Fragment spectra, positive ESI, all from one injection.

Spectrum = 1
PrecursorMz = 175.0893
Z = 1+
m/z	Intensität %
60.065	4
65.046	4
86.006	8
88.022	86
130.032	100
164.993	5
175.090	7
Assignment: [M+H]+ of C7H14N2OS; best candidate, uncertain: N,N-dimethylmorpholine-4-carbothioamide, CN(C)C(=S)N1CCOCC1. RT 49 s. Collision energy 35.
Chance of each structure for C7H14N2OS [M+H]+: N,N-dimethylmorpholine-4-carbothioamide, CN(C)C(=S)N1CCOCC1: 0.59; other: 0.41
Annotated peaks: 86.006 C3H4NS+ (C4H11NO lost); 88.022 C3H6NS+ (C4H9NO lost); 130.032 C5H8NOS+ (C2H7N lost); 175.090 precursor

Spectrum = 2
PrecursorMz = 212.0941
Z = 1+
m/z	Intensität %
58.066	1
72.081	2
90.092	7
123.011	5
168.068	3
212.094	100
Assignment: Ion formula C7H18NO4S+; adduct and structure open. Class: Organic sulfonic acids and derivatives. RT 52 s. Collision energy 35.
Chance of each structure for C7H17NO4S [M+H]+: C[N+](C)(CCO)CCCS(=O)(=O)[O-]: 0.30; other: 0.70
Annotated peaks: 58.066 C3H8N+; 72.081 C4H10N+; 90.092 C4H12NO+; 123.011 C3H7O3S+ (C4H11NO lost); 168.068 C5H14NO3S+ (C2H4O lost); 212.094 precursor

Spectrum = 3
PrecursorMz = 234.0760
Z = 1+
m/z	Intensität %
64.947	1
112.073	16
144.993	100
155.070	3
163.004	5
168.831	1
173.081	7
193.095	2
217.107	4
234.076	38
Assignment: [M+Na]+ of C7H17NO4S; best candidate, uncertain: C[N+](C)(CCO)CCCS(=O)(=O)[O-]. Class: Organic sulfonic acids and derivatives. RT 53 s. Collision energy 35.
Chance of each structure for C7H17NO4S [M+Na]+: C[N+](C)(CCO)CCCS(=O)(=O)[O-]: 0.59; other: 0.41
Annotated peaks: 112.073 C4H11NNaO+; 144.993 C3H6NaO3S+ (C4H11NO lost); 163.004 C3H8NaO4S+ (C4H9N lost); 234.076 precursor

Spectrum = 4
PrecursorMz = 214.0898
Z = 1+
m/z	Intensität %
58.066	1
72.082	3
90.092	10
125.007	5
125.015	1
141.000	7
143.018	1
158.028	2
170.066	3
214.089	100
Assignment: Best ion formula, uncertain: C7H18NO4S+. What was isolated is the M+2 isotope of that ion. RT 56 s. Collision energy 35.

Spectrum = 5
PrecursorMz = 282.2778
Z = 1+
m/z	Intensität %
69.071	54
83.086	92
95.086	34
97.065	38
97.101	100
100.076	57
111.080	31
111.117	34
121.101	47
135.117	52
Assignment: Ion C18H36NO+, likely [M+H]+ of C18H35NO; structure open. Class: Fatty Acyls. RT 56 s. Collision energy 35.
Annotated peaks: 69.071 C5H9+; 83.086 C6H11+; 95.086 C7H11+; 97.065 C6H9O+; 97.101 C7H13+; 100.076 C5H10NO+; 111.080 C7H11O+; 111.117 C8H15+; 121.101 C9H13+; 135.117 C10H15+

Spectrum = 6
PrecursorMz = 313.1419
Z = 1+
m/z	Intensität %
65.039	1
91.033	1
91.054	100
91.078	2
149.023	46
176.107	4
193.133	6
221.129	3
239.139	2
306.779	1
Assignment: [M+H]+ of C19H20O4; probably Benzyl butyl phthalate, CCCCOC(=O)c1ccccc1C(=O)OCc1ccccc1 or a near isomer. Class: Benzene and substituted derivatives. RT 59 s. Collision energy 35.
Chance of each structure for C19H20O4 [M+H]+: Benzyl butyl phthalate, CCCCOC(=O)c1ccccc1C(=O)OCc1ccccc1: 0.86; other: 0.14
Annotated peaks: 91.054 C7H7+; 149.023 C8H5O3+

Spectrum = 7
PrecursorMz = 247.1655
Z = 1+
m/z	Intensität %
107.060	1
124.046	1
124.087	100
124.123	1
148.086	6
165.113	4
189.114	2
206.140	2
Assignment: Best ion formula, uncertain: C12H19N6+. RT 59 s. Collision energy 35.
Annotated peaks: 124.087 C6H10N3+; 148.086 C8H10N3+ (C4H9N3 lost)

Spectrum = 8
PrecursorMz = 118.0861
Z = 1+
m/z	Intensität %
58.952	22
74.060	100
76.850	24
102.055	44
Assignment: Ion formula C5H12NO2+; adduct and structure open. RT 63 s. Collision energy 35.
Annotated peaks: 74.060 C3H8NO+ (C2H4O lost); 102.055 C4H8NO2+ (CH4 lost)

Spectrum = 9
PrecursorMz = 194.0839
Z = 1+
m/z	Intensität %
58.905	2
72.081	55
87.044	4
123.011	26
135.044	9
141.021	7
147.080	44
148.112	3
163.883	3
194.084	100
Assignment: Ion C7H16NO3S+, likely [M+H-H2O]+ of C7H17NO4S; structure open. This scan alone may not settle the call. RT 63 s. Collision energy 35.
Chance of each structure for C7H17NO4S [M+H-H2O]+: 3-[2-hydroxypropyl(methyl)amino]propane-1-sulfonic acid, CC(O)CN(C)CCCS(=O)(=O)O: 0.32; other: 0.68
Annotated peaks: 72.081 C4H10N+; 87.044 C4H7O2+; 123.011 C3H7O3S+ (C4H9N lost); 194.084 precursor

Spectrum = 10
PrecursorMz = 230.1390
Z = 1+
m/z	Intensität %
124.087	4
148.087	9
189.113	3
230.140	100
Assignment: Best ion formula, uncertain: C12H16N5+. RT 70 s. Collision energy 35.
Annotated peaks: 124.087 C6H10N3+; 148.087 C8H10N3+ (C4H6N2 lost); 189.113 C10H13N4+ (C2H3N lost); 230.140 precursor

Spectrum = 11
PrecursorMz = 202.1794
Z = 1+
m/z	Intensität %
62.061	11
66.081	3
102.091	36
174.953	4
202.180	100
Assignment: Likely 4-Hydroxy-1-(2-hydroxyethyl)-2,2,6,6-tetramethylpiperidine, CC1(C)CC(O)CC(C)(C)N1CCO (C11H23NO2, [M+H]+). RT 70 s. Collision energy 35.
Chance of each structure for C11H23NO2 [M+H]+: 4-Hydroxy-1-(2-hydroxyethyl)-2,2,6,6-tetramethylpiperidine, CC1(C)CC(O)CC(C)(C)N1CCO: 0.77; 1-(methoxymethyl)-2,2,6,6-tetramethylpiperidin-4-ol, COCN1C(C)(C)CC(O)CC1(C)C: 0.03; other: 0.20
Annotated peaks: 62.061 C2H8NO+; 102.091 C5H12NO+; 202.180 precursor

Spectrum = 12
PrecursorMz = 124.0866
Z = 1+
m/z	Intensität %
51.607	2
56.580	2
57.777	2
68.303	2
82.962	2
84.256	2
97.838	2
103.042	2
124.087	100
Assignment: Ion formula C6H10N3+; adduct and structure open. This scan alone may not settle the call. RT 70 s. Collision energy 35.

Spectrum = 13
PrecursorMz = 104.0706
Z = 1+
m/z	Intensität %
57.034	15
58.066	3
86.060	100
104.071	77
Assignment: Tentatively 3-aminoisobutanoic acid, CC(CN)C(=O)O or a related isomer (C4H9NO2, [M+H]+). RT 73 s. Collision energy 35.
Chance of each structure for C4H9NO2 [M+H]+: 3-aminoisobutanoic acid, CC(CN)C(=O)O: 0.40; other: 0.60
Annotated peaks: 57.034 C3H5O+ (CH5NO lost); 86.060 C4H8NO+ (H2O lost); 104.071 precursor

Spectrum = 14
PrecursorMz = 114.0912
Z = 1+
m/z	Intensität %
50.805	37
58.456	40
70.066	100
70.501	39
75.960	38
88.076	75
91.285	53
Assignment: Ion C6H12NO+, likely [M+H]+ of C6H11NO; structure open. Much of the strong signal is not assigned to this ion. RT 73 s. Collision energy 35.

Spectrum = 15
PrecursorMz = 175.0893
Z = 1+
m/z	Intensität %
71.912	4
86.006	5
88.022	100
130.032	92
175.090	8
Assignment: [M+H]+ of C7H14N2OS; best candidate, uncertain: N,N-dimethylmorpholine-4-carbothioamide, CN(C)C(=S)N1CCOCC1. RT 73 s. Collision energy 35.
Chance of each structure for C7H14N2OS [M+H]+: N,N-dimethylmorpholine-4-carbothioamide, CN(C)C(=S)N1CCOCC1: 0.59; other: 0.41
Annotated peaks: 86.006 C3H4NS+ (C4H11NO lost); 88.022 C3H6NS+ (C4H9NO lost); 130.032 C5H8NOS+ (C2H7N lost); 175.090 precursor

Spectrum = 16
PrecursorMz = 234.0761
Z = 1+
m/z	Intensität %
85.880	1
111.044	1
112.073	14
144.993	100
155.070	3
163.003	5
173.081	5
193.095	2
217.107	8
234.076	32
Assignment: [M+Na]+ of C7H17NO4S; best candidate, uncertain: C[N+](C)(CCO)CCCS(=O)(=O)[O-]. Class: Organic sulfonic acids and derivatives. RT 76 s. Collision energy 35.
Chance of each structure for C7H17NO4S [M+Na]+: C[N+](C)(CCO)CCCS(=O)(=O)[O-]: 0.59; other: 0.41
Annotated peaks: 112.073 C4H11NNaO+; 144.993 C3H6NaO3S+ (C4H11NO lost); 163.003 C3H8NaO4S+ (C4H9N lost); 234.076 precursor

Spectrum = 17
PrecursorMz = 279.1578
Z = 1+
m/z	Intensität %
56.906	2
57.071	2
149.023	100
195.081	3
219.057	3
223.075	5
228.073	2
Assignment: Ion C16H23O4+, likely [M+H]+ of C16H22O4; structure open. Class: Benzene and substituted derivatives. RT 76 s. Collision energy 35.
Chance of each structure for C16H22O4 [M+H]+: Dibutyl phthalate, CCCCOC(=O)c1ccccc1C(=O)OCCCC: 0.30; Diisobutyl phthalate, CC(C)COC(=O)c1ccccc1C(=O)OCC(C)C: 0.06; other: 0.64
Annotated peaks: 149.023 C8H5O3+

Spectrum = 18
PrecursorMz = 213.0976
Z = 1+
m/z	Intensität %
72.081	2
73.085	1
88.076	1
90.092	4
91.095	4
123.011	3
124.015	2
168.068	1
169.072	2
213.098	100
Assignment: Ion formula C7H18NO4S+; adduct and structure open. Class: Organic sulfonic acids and derivatives. What was isolated is the M+1 isotope of that ion. RT 79 s. Collision energy 35.

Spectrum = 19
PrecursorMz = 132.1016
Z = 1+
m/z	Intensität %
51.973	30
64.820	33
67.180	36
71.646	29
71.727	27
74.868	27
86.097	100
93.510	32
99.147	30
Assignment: Ion formula C6H14NO2+; adduct and structure open. This scan alone may not settle the call. Much of the strong signal is not assigned to this ion. RT 80 s. Collision energy 35.

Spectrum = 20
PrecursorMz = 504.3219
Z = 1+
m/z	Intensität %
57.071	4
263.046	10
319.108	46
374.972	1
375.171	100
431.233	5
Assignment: [M+NH4]+ of C29H43O4P; best candidate, uncertain: CC(C)(C)c1cc2c(c(C(C)(C)C)c1)OP(=O)(O)Oc1c(cc(C(C)(C)C)cc1C(C)(C)C)C2. RT 83 s. Collision energy 35.
Chance of each structure for C29H43O4P [M+NH4]+: CC(C)(C)c1cc2c(c(C(C)(C)C)c1)OP(=O)(O)Oc1c(cc(C(C)(C)C)cc1C(C)(C)C)C2: 0.62; other: 0.38
Annotated peaks: 263.046 C13H12O4P+; 319.108 C17H20O4P+; 375.171 C21H28O4P+; 431.233 C25H36O4P+ (C4H11N lost)

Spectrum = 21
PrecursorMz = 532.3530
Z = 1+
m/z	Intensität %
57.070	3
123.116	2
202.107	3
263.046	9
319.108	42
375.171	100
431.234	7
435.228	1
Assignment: Tentative formulas, best first: C31H51NO4P+ 0.81. Top candidate: [M+H]+ of C31H50NO4P. If C31H51NO4P+: assigned ions: 431.234 C25H36O4P+, 375.171 C21H28O4P+, 319.108 C17H20O4P+, 263.046 C13H12O4P+. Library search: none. RT 83 s. Collision energy 35.

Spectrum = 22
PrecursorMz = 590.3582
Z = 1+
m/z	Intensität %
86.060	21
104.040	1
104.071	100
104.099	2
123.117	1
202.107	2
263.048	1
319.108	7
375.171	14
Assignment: Small ions: 104.071 C4H10NO2+, 86.060 C4H8NO+. Formula: undetermined. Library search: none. RT 83 s. Collision energy 35.

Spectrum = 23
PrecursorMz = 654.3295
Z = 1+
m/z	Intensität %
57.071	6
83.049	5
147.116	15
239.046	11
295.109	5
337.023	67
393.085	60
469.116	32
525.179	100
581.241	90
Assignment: Likely CC(C)(C)c1ccc(OP2(=O)OCC3(CO2)COP(=O)(Oc2ccc(C(C)(C)C)cc2C(C)(C)C)OC3)c(C(C)(C)C)c1 (C33H50O8P2, [M+NH4]+). Class: Organic phosphoric acids and derivatives. RT 86 s. Collision energy 35.
Chance of each structure for C33H50O8P2 [M+NH4]+: CC(C)(C)c1ccc(OP2(=O)OCC3(CO2)COP(=O)(Oc2ccc(C(C)(C)C)cc2C(C)(C)C)OC3)c(C(C)(C)C)c1: 0.72; other: 0.28
Annotated peaks: 57.071 C4H9+ (piece *C(C)(C)C); 83.049 C5H7O+; 147.116 C11H15+; 239.046 C11H12O4P+; 295.109 C15H20O4P+; 337.023 C11H15O8P2+; 393.085 C15H23O8P2+; 469.116 C21H27O8P2+; 525.179 C25H35O8P2+; 581.241 C29H43O8P2+ (C4H11N lost)

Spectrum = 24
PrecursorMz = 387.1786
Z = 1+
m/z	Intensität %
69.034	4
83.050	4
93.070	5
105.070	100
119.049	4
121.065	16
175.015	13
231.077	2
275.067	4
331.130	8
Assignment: Ion C22H27O6+, likely [M+H]+ of C22H26O6; structure open. RT 97 s. Collision energy 35.
Chance of each structure for C22H26O6 [M+H]+: Cc1ccc(C2OC3COC(c4ccc(C)cc4)OC3C(C(O)CO)O2)cc1: 0.51; Cc1ccc(C2OCC(C(O)C(O)C3COC(c4ccc(C)cc4)O3)O2)cc1: 0.05; other: 0.44
Annotated peaks: 93.070 C7H9+; 105.070 C8H9+; 121.065 C8H9O+

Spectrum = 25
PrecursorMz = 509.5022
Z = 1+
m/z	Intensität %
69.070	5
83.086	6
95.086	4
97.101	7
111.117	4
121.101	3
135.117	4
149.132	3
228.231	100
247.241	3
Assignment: Best ion formula, uncertain: C32H65N2O2+. Class: Fatty Acyls. RT 103 s. Collision energy 35.
Annotated peaks: 69.070 C5H9+; 83.086 C6H11+; 97.101 C7H13+; 228.231 C14H30NO+

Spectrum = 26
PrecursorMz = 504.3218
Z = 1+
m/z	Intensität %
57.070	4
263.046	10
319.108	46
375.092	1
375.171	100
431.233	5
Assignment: [M+NH4]+ of C29H43O4P; best candidate, uncertain: CC(C)(C)c1cc2c(c(C(C)(C)C)c1)OP(=O)(O)Oc1c(cc(C(C)(C)C)cc1C(C)(C)C)C2. RT 105 s. Collision energy 35.
Chance of each structure for C29H43O4P [M+NH4]+: CC(C)(C)c1cc2c(c(C(C)(C)C)c1)OP(=O)(O)Oc1c(cc(C(C)(C)C)cc1C(C)(C)C)C2: 0.62; other: 0.38
Annotated peaks: 263.046 C13H12O4P+; 319.108 C17H20O4P+; 375.171 C21H28O4P+; 431.233 C25H36O4P+ (C4H11N lost)

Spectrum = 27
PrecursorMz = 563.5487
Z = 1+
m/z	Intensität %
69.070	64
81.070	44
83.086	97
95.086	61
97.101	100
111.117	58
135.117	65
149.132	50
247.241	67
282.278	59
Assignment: Ion formula C36H71N2O2+; adduct and structure open. This scan alone may not settle the call. RT 111 s. Collision energy 35.
Annotated peaks: 69.070 C5H9+; 81.070 C6H9+; 83.086 C6H11+; 95.086 C7H11+; 97.101 C7H13+; 111.117 C8H15+; 135.117 C10H15+; 149.132 C11H17+; 247.241 C18H31+; 282.278 C18H36NO+

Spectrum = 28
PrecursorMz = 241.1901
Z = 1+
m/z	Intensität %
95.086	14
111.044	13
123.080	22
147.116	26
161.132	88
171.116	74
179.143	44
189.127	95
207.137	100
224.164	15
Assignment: Best ion formula, uncertain: C13H25N2O2+. This spectrum alone may not be enough to confirm it. RT 114 s. Collision energy 35.
Annotated peaks: 95.086 C7H11+; 111.044 C6H7O2+; 123.080 C8H11O+; 147.116 C11H15+ (C2H10N2O2 lost); 161.132 C12H17+ (CH8N2O2 lost); 179.143 C12H19O+ (CH6N2O lost); 224.164 C13H22NO2+ (NH3 lost)

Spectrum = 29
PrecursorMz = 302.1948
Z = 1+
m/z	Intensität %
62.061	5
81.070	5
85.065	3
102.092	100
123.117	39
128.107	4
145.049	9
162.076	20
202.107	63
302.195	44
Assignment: Tentatively CC1(C)CC(OC(=O)CCC(=O)O)CC(C)(C)N1CCO or a related isomer (C15H27NO5, [M+H]+). RT 119 s. Collision energy 35.
Chance of each structure for C15H27NO5 [M+H]+: CC1(C)CC(O)CC(C)(C)N1CCOC(=O)CCC(=O)O: 0.30; CC1(C)CC(OC(=O)CCC(=O)O)CC(C)(C)N1CCO: 0.30; other: 0.40
Annotated peaks: 62.061 C2H8NO+; 81.070 C6H9+; 102.092 C5H12NO+; 123.117 C9H15+; 145.049 C6H9O4+; 162.076 C6H12NO4+; 202.107 C9H16NO4+; 302.195 precursor

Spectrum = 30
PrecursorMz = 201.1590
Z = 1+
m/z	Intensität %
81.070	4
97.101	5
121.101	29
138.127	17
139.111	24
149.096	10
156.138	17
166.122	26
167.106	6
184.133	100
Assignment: [M+H]+ of C10H20N2O2; best candidate, uncertain: decanediamide, NC(=O)CCCCCCCCC(N)=O. Class: Fatty Acyls. RT 119 s. Collision energy 35.
Chance of each structure for C10H20N2O2 [M+H]+: decanediamide, NC(=O)CCCCCCCCC(N)=O: 0.63; 2-methylnonanediamide, CC(CCCCCCC(N)=O)C(N)=O: 0.03; other: 0.34
Annotated peaks: 81.070 C6H9+; 97.101 C7H13+; 121.101 C9H13+ (CH8N2O2 lost); 138.127 C9H16N+ (CH5NO2 lost); 139.111 C9H15O+ (CH6N2O lost); 156.138 C9H18NO+ (CH3NO lost); 166.122 C10H16NO+ (H2O + NH3 lost); 184.133 C10H18NO2+ (NH3 lost)

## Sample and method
Sample origin: Mus musculus
Instrument: Thermo Q Exactive Orbitrap
Genotype: wild type dam
Treatment: 13C-glucose infusion of dam for 3 hours
Time: embryonic day 15
Material: maternal serum
Health: normal pregnancy (euglycemic)
Data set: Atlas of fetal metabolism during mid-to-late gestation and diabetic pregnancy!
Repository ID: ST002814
